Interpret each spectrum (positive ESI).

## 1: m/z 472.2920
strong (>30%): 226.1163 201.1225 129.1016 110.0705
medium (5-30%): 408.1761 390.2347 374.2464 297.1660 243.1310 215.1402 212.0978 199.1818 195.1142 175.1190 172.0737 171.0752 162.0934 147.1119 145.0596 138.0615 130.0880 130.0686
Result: Low-mass fragments fit 147.1119 C6H15N2O2+, 145.0596 C5H9N2O3+. RT 181 s.

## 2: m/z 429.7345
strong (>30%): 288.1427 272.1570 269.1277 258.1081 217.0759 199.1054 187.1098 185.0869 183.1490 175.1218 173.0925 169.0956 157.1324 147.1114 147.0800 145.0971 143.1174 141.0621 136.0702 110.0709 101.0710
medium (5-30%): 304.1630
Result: Low-mass fragments fit 147.1114 C6H15N2O2+, 101.0710 C4H9N2O+. RT 157 s.

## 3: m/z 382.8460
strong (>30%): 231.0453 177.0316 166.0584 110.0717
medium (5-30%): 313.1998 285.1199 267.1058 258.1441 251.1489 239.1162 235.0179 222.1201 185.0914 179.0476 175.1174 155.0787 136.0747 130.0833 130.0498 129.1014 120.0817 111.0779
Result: Low-mass fragments fit 130.0498 C5H8NO3+, 120.0817 C8H10N+. RT 172 s.

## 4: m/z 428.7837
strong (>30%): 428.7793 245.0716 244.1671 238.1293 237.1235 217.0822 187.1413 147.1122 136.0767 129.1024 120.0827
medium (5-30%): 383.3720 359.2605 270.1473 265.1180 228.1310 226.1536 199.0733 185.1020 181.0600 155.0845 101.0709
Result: Low-mass fragments fit 101.0709 C4H9N2O+. RT 139 s.

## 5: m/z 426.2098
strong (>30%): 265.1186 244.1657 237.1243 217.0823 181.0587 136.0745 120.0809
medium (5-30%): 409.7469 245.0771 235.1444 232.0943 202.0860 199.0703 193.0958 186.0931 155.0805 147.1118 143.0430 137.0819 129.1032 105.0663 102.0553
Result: Low-mass fragments fit 147.1118 C6H15N2O2+, 120.0809 C8H10N+, 102.0553 C4H8NO2+. RT 138 s.

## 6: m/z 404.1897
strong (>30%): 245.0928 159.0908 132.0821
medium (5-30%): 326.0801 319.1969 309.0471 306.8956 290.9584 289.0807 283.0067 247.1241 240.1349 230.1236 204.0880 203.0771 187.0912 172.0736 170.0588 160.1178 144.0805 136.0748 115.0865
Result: Low-mass fragments fit 144.0805 C10H10N+, 115.0865 C5H11N2O+. RT 131 s.

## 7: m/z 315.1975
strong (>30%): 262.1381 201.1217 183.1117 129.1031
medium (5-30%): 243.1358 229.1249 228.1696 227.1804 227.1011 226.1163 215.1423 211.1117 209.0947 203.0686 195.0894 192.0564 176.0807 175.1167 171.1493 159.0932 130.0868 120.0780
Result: Not annotated. RT 181 s.

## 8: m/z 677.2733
strong (>30%): 510.1878 [C26H28N3O8+ (loss of C2H14N3NaO4)] 413.1687 231.0968 204.1015 [C12H14NO2+] 203.1004 189.1226 [C8H17N2O3+]
medium (5-30%): 677.2734 [C28H42N6NaO12+ (precursor)] 661.2967 640.3533 563.2146 513.7072 360.1405 339.1637 334.1108 258.1059 244.0909 240.0977 214.1490 199.1076 195.0753 [C9H11N2O3+] 129.0665 110.0716 [C5H8N3+]
Result: Best ion formula, uncertain: C28H42N6NaO12+. Another ion of the same compound would help confirm this. Estimated probability 0.65. RT 163 s.

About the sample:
Species: Mus musculus
Acquired on: maXis
Preparation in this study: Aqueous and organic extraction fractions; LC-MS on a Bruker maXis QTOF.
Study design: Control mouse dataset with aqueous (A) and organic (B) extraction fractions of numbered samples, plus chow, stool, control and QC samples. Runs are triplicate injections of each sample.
Extract: aqueous
Project: Mouse dataset
